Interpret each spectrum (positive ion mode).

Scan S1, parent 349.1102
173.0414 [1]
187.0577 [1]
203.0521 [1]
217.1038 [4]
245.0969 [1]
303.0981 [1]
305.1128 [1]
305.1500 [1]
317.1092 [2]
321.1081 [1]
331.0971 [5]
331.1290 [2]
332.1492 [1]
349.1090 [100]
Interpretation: Ion C12H22NaO10+, likely [M+Na]+ of C12H22O10; structure open. RT 39 s.

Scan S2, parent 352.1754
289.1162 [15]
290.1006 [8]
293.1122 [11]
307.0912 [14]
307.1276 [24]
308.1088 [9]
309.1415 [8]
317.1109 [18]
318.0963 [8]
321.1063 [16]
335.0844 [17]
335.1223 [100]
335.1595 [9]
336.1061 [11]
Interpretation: Reads as metal adduct ion. RT 105 s.

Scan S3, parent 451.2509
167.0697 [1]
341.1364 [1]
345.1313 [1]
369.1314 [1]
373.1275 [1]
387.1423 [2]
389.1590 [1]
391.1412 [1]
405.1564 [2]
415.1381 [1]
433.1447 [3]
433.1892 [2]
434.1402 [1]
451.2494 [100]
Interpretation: Composition C19H40NaO10+; not identified further. Another ion of the same compound would help confirm this. RT 244 s.

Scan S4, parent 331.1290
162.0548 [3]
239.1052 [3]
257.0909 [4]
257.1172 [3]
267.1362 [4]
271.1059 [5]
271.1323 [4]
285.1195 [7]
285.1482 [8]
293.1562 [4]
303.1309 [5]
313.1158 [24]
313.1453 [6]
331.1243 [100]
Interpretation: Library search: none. No formula scored well. Losses from the precursor: C2H4O2 to 271.1059. RT 263 s.

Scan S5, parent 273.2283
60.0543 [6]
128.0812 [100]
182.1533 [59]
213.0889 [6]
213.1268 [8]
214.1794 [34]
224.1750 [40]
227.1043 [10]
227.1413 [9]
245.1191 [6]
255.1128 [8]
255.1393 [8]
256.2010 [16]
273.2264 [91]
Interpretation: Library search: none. Candidate ion formulas, none certain: C13H29N4O2+ 0.86. The first would be C13H28N4O2 as [M+H]+. Assuming C13H29N4O2+: main product ions: 256.2010 C13H26N3O2+, 224.1750 C12H22N3O+, 214.1794 C12H24NO2+, 182.1533 C11H20NO+, 128.0812 C5H10N3O+. Losses from the precursor: NH3 to 256.2010. RT 279 s.

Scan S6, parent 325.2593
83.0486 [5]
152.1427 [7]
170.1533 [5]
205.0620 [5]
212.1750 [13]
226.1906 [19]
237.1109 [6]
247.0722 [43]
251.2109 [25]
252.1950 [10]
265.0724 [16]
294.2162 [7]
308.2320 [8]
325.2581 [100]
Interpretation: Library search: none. No formula scored well. Losses from the precursor: NH3 to 308.2320, CH5N to 294.2162. By mass alone: 170.1533 C10H20NO+, 152.1427 C10H18N+, 83.0486 C5H7O+. RT 332 s.

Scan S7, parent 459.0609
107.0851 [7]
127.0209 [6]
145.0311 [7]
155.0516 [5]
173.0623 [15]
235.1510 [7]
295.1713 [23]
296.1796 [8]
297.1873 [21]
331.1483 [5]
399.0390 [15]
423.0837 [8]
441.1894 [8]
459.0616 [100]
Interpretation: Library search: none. No formula scored well. Losses from the precursor: HCl to 423.0837, C2H4O2 to 399.0390. By mass alone: 107.0851 C8H11+. RT 339 s.

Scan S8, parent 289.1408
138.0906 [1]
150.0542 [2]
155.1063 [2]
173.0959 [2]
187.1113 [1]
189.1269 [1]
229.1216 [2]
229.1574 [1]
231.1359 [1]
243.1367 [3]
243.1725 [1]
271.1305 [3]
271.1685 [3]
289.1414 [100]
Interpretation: Composition C15H22NaO4+; not identified further. Another ion of the same compound would help confirm this. RT 353 s.

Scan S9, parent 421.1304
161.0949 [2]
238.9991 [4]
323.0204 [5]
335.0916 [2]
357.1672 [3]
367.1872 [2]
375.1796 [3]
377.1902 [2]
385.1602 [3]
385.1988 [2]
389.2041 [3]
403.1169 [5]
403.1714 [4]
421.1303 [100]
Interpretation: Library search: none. No formula scored well. By mass alone: 161.0949 C11H13O+. RT 374 s.

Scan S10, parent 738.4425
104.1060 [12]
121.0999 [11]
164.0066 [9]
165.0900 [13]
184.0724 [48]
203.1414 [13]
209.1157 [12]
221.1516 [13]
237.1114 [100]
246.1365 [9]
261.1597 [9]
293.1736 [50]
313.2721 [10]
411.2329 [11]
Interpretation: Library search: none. No formula scored well. By mass alone: 104.1060 C5H14NO+. RT 599 s.

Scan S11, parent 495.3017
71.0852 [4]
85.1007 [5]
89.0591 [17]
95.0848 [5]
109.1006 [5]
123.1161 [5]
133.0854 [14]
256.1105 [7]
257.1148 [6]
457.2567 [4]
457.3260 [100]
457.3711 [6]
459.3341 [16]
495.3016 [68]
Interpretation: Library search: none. No formula scored well. By mass alone: 133.0854 C6H13O3+, 95.0848 C7H11+, 89.0591 C4H9O2+. Possible markers: 89.0591 (polyethylene glycol unit). RT 605 s.

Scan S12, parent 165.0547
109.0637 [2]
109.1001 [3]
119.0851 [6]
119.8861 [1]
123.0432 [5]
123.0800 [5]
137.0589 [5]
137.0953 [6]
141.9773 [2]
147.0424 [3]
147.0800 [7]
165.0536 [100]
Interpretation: Best ion formula, uncertain: C9H9O3+. RT 908 s.

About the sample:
Source given for the study: environmental samples
Mass spectrometer: LTQ Orbitrap Elite
Sample metadata: method: LC-MS/MS positive mode, LTQ Orbitrap Elite; material: seawater or river water; extract: PPL solid-phase extraction; setting: surf zone; latitude and longitude as deposited: 32.63 N, 117.14 W
Data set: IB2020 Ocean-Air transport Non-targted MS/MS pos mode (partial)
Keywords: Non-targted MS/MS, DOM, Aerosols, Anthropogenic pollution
